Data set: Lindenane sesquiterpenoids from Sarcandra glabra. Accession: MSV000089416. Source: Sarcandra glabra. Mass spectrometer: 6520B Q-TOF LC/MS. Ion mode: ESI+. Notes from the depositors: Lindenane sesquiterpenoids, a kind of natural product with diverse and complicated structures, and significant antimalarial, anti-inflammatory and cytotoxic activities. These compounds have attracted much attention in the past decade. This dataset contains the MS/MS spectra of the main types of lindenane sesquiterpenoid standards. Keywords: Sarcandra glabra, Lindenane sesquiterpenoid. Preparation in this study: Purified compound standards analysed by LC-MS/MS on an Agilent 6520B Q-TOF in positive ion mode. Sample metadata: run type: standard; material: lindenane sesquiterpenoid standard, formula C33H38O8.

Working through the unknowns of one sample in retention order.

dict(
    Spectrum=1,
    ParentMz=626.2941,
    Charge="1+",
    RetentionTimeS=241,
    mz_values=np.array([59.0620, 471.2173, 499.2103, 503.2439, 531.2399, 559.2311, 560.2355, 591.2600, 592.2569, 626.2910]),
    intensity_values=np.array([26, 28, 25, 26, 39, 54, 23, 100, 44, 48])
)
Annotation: Precursor loses H2O + NH3 to 591.2600.

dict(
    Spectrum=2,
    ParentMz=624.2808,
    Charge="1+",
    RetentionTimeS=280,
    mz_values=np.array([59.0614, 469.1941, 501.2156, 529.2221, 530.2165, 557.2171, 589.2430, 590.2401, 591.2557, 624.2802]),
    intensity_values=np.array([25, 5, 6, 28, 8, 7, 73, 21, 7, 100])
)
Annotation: Ranked ion formulas (unconfirmed): C35H38N5O6+ (85% of fragment height). Precursor loses H2O + NH3 to 589.2430. Fragments with one fitting formula: 59.0614 C2H7N2+.

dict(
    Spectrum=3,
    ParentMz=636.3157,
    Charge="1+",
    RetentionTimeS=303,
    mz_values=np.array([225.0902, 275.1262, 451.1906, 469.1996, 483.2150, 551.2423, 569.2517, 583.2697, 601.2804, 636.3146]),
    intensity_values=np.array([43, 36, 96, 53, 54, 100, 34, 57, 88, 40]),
    annotation=["C15H13O2+", "C16H19O4+", "", "", "", "C35H35O6+ loss of CH11NO3", "C35H37O7+ loss of CH9NO2", "C36H39O7+ loss of 2 H2O + NH3", "C36H41O8+ loss of H2O + NH3", "C36H46NO9+ precursor"]
)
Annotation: Ion C36H46NO9+, likely [M+NH4]+ of C36H42O9; structure open. Class: Prenol lipids. A better scan would help confirm this.
Ranked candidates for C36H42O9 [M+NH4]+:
- CC=C(C)C(=O)OCC1(O)C2CC2C2(C)C1CC1=C(C)C(=O)OC13C1C(=C(C)C(=O)OC)C(=O)C(O)C4(C)C1=C(CC32)C1CC14 (15%)
- CC=C(C)C(=O)OCC1C2CC2C2(C)C1CC1=C(CO)C(=O)OC13C1C(=C(C)C(=O)OC)C(=O)C(O)C4(C)C1=C(CC32)C1CC14 (8%)
- not listed (77%)

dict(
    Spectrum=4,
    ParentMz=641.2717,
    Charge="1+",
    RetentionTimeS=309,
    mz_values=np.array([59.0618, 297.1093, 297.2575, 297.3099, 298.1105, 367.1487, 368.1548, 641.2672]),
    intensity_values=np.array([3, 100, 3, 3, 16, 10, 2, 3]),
    annotation=["", "C16H18NaO4+", "", "", "", "C20H24NaO5+", "", "C36H42NaO9+ precursor"]
)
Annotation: Ion C36H42NaO9+, likely [M+Na]+ of C36H42O9; structure open. This ion alone may not settle the call.

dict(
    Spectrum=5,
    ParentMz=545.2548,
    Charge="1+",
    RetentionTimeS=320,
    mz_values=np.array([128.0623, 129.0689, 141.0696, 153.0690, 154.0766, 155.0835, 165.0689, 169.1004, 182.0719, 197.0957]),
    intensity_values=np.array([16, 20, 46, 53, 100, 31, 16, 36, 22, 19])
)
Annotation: Fragments with one fitting formula: 141.0696 C11H9+.

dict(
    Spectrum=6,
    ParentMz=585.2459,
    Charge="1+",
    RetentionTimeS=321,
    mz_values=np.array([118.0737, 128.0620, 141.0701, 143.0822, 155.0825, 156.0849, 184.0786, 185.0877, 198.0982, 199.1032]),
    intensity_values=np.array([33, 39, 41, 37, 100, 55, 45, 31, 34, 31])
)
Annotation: The ion is C33H38NaO8+. This ion alone may not settle the call. Some main peaks are unassigned, so the spectrum may be mixed.

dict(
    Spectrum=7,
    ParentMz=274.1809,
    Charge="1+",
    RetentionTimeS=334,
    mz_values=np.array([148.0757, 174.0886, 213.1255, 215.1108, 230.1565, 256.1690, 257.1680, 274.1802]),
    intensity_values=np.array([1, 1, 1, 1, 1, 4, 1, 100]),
    annotation=["C9H10NO+ loss of C8H14O", "", "", "", "", "C17H22NO+ loss of H2O", "", "C17H24NO2+ precursor"]
)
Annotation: Ion C17H24NO2+, likely [M+H]+ of C17H23NO2; structure open.
Ranked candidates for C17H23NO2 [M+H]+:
- Magellaninone, CC1=CC(=O)C23CC4CN(C)CCC4C2C(=O)CC3C1 (31%)
- not listed (69%)

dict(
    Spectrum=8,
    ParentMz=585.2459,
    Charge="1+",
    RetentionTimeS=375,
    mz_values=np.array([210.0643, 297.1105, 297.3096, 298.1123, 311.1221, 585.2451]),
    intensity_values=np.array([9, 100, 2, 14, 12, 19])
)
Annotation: Best ion formula, uncertain: C33H38NaO8+.
Ranked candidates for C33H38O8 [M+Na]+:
- CC(C)=CCC1=C(OC(=O)C2=CC3CC4C(C)(C)OC(CC=C(C)C)(C3=O)C24O)C(=O)C2=C(C=CC(C)(C)O2)C1=O (6%)
- CC(C)=CCC1=C(OC23C(C(=O)O)=CC4CC2C(C)(C)OC3(CC=C(C)C)C4=O)C(=O)C2=C(C=CC(C)(C)O2)C1=O (3%)
- CC(C)=CCC1C(=O)C2=C(OC(C)(C)C=C2)C(=O)C12OC(=O)C1=CC3CC4C(C)(C)OC(CC=C(C)C)(C3=O)C14O2 (in silico) (3%)
- not listed (88%)
